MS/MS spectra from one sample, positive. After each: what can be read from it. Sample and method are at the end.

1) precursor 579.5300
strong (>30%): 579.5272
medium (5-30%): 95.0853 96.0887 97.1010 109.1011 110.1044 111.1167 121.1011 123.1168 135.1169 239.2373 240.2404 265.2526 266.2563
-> Small ions: 135.1169 C10H15+, 123.1168 C9H15+, 121.1011 C9H13+, 111.1167 C8H15+, 109.1011 C8H13+, 97.1010 C7H13+, 95.0853 C7H11+. RT = 1694 s

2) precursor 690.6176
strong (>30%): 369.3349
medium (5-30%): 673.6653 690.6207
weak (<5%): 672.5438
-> Best ion formula, uncertain: C47H80NO2+. This scan alone may not settle the call. Some main peaks are unassigned, so the spectrum may be mixed. RT = 1696 s

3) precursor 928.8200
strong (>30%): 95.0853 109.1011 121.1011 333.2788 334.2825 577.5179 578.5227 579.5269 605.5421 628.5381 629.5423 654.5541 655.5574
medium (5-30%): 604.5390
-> Best ion formula, uncertain: C59H108NO6+. RT = 1680 s

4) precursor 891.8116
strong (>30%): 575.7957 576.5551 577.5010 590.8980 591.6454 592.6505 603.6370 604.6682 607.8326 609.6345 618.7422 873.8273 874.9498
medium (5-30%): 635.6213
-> Best ion formula, uncertain: C55H107N2O6+. This ion alone may not settle the call. RT = 1695 s

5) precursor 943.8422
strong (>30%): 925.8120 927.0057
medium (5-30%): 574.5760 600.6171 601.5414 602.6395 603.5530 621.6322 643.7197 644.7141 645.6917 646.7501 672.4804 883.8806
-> Best ion formula, uncertain: C59H111N2O6+. This ion alone may not settle the call. RT = 1697 s.
Assigned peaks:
  601.5414 C36H73O6+
  603.5530 C36H75O6+
  645.6917 C45H89O+
  925.8120 C59H107NO6+•

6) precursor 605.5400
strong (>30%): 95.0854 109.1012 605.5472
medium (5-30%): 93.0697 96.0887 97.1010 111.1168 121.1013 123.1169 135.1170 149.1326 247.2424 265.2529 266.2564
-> Tentative formulas, best first: C41H69N2O+ 0.25. Small ions: 149.1326 C11H17+, 135.1170 C10H15+, 123.1169 C9H15+, 121.1013 C9H13+, 111.1168 C8H15+, 109.1012 C8H13+, 97.1010 C7H13+, 95.0854 C7H11+, 93.0697 C7H9+. RT = 1696 s

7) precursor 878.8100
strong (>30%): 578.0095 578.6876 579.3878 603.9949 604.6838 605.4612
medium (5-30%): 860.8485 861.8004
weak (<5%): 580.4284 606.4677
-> Best ion formula, uncertain: C55H106NO6+. The selected precursor is its M+2 isotope peak. RT = 1689 s

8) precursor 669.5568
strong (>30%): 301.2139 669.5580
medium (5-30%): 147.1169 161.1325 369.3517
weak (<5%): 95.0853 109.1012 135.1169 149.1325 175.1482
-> Tentatively the lipid CE 18:3 (C45H74O2, [M+Na]+). RT = 1684 s.
Assigned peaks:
  147.1169 C11H15+
  161.1325 C12H17+
  301.2139 C18H30NaO2+
  369.3517 C27H45+
  669.5580 C45H74NaO2+ precursor

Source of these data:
Source: Homo sapiens
Acquired on: LTQ Velos ETD
Clinical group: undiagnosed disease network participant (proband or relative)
Method: LC-MS/MS lipidomics positive mode
Material: blood plasma
Data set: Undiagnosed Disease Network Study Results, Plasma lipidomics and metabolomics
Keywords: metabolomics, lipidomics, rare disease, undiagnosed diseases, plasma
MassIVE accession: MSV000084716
